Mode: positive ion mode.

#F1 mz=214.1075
55.055 (146, C4H7+ loss of C6H9NO4), 70.065 (833, C4H8N+ loss of C6H8O4), 72.081 (171, C4H10N+ loss of C6H6O4), 82.065 (999, C5H8N+ loss of C5H8O4), 101.060 (107, C5H9O2+ loss of C5H7NO2), 114.066 (119), 115.050 (111), 116.071 (229, C5H10NO2+ loss of C5H6O2), 196.109 (485), 214.108 (386, precursor)
Ion C10H16NO4+, likely [M+H]+ of C10H15NO4; structure open. Estimated probability 0.81. RT 0.3 min.

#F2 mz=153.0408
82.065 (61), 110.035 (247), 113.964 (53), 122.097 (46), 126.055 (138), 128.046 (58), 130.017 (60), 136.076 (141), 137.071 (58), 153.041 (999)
Ion C5H5N4O2+, likely [M+H]+ of C5H4N4O2; structure open. RT 0.4 min.

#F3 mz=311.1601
86.097 (74, C5H12N+), 100.076 (84, C5H10NO+), 101.060 (303, C5H9O2+), 118.086 (999, C5H12NO2+ loss of C10H11NO3), 119.090 (57), 132.102 (81, C6H14NO2+ loss of C9H9NO3), 148.076 (110, C9H10NO+ loss of C6H13NO4), 194.082 (485, C10H12NO3+ loss of C5H11NO2), 195.085 (56), 311.160 (321, precursor)
Best ion formula, uncertain: C15H23N2O5+. This ion alone may not settle the call. Estimated probability 0.76. RT 0.4 min.

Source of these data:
Organism or sample type: Homo sapiens
MS platform: Q Exactive
Study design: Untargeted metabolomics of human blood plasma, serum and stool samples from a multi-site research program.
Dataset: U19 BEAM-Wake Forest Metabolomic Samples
